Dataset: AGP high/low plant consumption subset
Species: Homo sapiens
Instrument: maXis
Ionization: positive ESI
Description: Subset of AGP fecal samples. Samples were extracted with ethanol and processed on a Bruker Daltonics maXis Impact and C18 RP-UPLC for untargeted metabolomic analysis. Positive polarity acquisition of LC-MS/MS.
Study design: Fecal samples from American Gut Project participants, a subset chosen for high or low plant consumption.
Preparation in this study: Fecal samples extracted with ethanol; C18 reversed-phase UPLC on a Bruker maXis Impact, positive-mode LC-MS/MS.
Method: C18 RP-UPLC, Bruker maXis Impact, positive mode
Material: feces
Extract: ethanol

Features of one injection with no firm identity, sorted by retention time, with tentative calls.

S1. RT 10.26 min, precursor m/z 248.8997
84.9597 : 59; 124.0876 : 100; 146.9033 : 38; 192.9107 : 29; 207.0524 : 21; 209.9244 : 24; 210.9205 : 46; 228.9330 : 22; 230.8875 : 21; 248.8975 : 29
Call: Reads as inorganic or metal-containing ion.

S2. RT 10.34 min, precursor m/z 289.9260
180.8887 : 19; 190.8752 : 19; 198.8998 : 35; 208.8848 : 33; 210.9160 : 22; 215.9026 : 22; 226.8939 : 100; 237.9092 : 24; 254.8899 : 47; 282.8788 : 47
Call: Reads as inorganic or metal-containing ion.

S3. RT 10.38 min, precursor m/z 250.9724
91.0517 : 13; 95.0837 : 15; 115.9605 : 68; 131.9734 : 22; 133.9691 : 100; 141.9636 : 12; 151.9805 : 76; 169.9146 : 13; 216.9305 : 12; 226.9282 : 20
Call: Reads as inorganic or metal-containing ion.

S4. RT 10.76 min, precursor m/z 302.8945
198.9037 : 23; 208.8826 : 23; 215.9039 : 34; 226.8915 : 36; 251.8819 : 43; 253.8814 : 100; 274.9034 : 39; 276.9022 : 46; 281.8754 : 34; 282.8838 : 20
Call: Reads as inorganic or metal-containing ion.

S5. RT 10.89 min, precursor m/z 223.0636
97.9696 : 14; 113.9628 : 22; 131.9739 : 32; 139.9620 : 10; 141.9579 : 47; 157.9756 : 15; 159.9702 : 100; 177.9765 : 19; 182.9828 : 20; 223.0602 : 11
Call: Reads as inorganic or metal-containing ion.

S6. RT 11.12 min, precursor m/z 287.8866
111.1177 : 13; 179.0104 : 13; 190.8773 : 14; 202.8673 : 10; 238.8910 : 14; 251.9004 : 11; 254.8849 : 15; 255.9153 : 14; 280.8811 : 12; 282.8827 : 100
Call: Reads as inorganic or metal-containing ion.

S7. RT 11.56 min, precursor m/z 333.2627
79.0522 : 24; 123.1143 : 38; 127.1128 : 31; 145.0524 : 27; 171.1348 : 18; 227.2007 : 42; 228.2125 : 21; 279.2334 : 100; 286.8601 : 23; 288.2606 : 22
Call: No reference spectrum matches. No confident formula.

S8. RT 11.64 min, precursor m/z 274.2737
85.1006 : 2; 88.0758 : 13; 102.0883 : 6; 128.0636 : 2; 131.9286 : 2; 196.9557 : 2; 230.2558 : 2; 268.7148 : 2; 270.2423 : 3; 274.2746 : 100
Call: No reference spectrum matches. No confident formula. Low-mass fragments fit 88.0758 C4H10NO+, 85.1006 C6H13+.

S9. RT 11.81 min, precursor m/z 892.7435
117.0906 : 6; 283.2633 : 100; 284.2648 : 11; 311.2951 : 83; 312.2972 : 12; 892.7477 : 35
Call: Tentative composition C50H102NO11+. Another ion of the same compound would help confirm this.

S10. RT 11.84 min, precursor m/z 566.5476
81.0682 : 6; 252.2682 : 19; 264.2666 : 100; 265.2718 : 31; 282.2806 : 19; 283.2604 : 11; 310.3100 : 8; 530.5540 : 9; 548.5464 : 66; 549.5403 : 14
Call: Ion formula C36H72NO3+; adduct and structure open. This scan alone may not settle the call.

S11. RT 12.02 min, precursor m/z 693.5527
266.2799 : 7; 311.2964 : 10; 326.3057 : 9; 534.5259 : 6; 535.5277 : 8; 550.5211 : 17; 552.5341 : 100 C35H70NO3+; 553.5372 : 36; 691.4584 : 10; 691.5502 : 8
Call: Tentative composition C37H78N2O7P+.
